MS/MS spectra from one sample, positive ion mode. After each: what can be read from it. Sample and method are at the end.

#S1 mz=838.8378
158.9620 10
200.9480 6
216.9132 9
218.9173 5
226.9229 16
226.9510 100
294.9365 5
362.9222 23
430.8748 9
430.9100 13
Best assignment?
Likely salt cluster ion: C12H8O20F6Na11+. RT 10.1 min.

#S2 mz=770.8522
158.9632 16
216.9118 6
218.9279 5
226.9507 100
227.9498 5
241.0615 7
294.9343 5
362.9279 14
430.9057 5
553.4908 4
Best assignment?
Likely salt cluster ion: C11H7O18F6Na10+. RT 10.1 min.

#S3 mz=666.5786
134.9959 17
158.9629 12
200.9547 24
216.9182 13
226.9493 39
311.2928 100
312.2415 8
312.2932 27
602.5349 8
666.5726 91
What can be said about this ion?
Likely inorganic or metal-containing ion. This scan alone may not settle the call. RT 10.1 min.

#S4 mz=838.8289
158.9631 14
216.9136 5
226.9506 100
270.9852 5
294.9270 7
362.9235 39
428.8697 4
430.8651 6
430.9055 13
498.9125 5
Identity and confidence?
Likely salt cluster ion: C9H8O17F12P2Na7+. RT 10.2 min.

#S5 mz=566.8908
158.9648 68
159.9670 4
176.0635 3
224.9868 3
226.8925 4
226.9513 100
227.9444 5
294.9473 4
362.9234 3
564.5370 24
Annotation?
Likely salt cluster ion: C8O8F12Na5+. RT 10.3 min.

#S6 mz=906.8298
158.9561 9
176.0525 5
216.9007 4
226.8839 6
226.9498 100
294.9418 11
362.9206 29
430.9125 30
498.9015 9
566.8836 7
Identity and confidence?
Likely salt cluster ion: C13H13O26Na14+. This scan alone may not settle the call. RT 10.3 min.

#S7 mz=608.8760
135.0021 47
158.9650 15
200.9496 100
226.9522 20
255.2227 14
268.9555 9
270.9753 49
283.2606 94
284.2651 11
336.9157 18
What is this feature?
Likely inorganic or metal-containing ion. This scan alone may not settle the call. RT 10.4 min.

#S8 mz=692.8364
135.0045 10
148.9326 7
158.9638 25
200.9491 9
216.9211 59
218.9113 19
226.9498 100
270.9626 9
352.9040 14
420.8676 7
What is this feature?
Likely inorganic or metal-containing ion. RT 10.5 min.

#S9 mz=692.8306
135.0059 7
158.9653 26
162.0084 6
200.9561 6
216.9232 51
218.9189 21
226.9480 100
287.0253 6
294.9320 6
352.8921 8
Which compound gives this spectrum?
Likely inorganic or metal-containing ion. RT 10.5 min.

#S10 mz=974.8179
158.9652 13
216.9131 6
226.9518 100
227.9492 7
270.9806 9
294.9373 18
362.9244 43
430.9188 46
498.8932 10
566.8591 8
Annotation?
Likely salt cluster ion: C14H14O28Na15+. RT 10.5 min.

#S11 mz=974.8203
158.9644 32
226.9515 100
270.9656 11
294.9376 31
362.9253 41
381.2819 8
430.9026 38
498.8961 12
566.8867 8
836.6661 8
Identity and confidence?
Best ion formula, uncertain: C63H108NO6+. This scan alone may not settle the call. Much of the strong signal is not assigned to this ion. RT 10.5 min.

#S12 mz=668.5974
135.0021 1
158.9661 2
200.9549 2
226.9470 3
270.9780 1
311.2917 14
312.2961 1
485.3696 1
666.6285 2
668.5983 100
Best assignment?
Likely inorganic or metal-containing ion. RT 10.7 min.

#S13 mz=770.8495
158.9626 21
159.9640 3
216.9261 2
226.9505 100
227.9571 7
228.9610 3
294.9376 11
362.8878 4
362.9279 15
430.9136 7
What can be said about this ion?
Likely salt cluster ion: C11H7O18F6Na10+. This scan alone may not settle the call. RT 10.8 min.

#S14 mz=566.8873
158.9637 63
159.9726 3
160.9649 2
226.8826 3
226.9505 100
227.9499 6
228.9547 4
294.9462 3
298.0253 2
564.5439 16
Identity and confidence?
Likely inorganic or metal-containing ion. RT 10.8 min.

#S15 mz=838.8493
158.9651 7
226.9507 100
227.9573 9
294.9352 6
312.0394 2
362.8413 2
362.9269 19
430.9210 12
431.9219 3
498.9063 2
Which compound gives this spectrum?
Likely salt cluster ion: C12H8O20F6Na11+. RT 10.8 min.

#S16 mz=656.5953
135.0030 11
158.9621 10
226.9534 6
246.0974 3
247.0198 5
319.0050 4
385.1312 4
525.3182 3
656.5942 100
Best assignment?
Best ion formula, uncertain: C41H79NNaO3+. This ion alone may not settle the call. RT 11.0 min.

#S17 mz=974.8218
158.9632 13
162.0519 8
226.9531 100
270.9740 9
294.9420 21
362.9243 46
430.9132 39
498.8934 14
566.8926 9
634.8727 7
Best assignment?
Best ion formula, uncertain: C63H108NO6+. This scan alone may not settle the call. Much of the strong signal is not assigned to this ion. RT 11.1 min.

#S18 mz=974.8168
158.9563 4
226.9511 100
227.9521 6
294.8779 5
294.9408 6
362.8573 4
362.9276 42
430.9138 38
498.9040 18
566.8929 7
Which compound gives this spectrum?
Best ion formula, uncertain: C63H108NO6+. This scan alone may not settle the call. Much of the strong signal is not assigned to this ion. RT 11.2 min.

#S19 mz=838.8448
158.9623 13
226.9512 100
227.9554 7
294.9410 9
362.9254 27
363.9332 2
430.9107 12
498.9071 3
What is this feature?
Likely salt cluster ion: C12H8O20F6Na11+. RT 11.3 min.

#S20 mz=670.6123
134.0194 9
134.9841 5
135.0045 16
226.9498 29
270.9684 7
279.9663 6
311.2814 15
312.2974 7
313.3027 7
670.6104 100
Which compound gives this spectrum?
Best ion formula, uncertain: C44H80NO3+. This scan alone may not settle the call. RT 11.4 min.

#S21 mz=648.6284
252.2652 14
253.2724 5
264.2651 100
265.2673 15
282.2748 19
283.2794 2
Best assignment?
Composition C42H82NO3+; not identified further. This scan alone may not settle the call. Much of the strong signal is not assigned to this ion. RT 11.5 min.

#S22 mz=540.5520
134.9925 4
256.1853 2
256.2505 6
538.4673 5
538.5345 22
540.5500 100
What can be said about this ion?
Tentative formulas, best first: C38H70N+, score 0.13. RT 11.5 min.

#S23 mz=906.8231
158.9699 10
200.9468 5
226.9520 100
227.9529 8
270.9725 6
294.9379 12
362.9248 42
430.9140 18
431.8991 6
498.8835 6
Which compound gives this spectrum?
Likely salt cluster ion: C13H13O26Na14+. This scan alone may not settle the call. RT 11.7 min.

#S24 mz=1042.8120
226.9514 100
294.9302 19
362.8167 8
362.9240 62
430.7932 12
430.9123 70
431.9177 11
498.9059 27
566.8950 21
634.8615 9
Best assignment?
Likely salt cluster ion: C15H11O26F6Na14+. RT 11.8 min.

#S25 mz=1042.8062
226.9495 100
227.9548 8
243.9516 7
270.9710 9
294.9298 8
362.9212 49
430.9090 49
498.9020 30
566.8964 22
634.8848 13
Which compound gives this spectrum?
Likely salt cluster ion: C15H11O26F6Na14+. RT 11.8 min.

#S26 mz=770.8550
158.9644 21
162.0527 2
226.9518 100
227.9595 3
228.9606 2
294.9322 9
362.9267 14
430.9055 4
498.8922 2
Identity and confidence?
Likely salt cluster ion: C11H7O18F6Na10+. This scan alone may not settle the call. RT 11.8 min.

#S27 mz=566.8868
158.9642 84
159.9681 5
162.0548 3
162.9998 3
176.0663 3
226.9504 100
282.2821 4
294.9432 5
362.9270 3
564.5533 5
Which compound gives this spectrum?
Likely inorganic or metal-containing ion. RT 11.9 min.

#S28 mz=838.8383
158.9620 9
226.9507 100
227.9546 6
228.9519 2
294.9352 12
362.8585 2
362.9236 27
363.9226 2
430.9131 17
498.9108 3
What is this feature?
Likely salt cluster ion: C12H8O20F6Na11+. RT 11.9 min.

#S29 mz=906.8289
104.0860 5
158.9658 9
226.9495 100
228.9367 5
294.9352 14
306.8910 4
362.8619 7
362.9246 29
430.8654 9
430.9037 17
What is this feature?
Likely salt cluster ion: C13H13O26Na14+. This scan alone may not settle the call. RT 12.3 min.

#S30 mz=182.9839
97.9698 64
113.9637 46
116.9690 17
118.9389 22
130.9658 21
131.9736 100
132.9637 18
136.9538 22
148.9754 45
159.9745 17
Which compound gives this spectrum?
Likely inorganic or metal-containing ion. RT 12.6 min.

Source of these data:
Source given for the study: animalia
Acquired on: maXis
Preparation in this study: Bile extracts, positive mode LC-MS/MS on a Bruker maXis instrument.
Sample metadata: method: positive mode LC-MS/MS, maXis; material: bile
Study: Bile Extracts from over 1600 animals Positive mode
Keywords: Bile Acids, Animals, Bile Salts
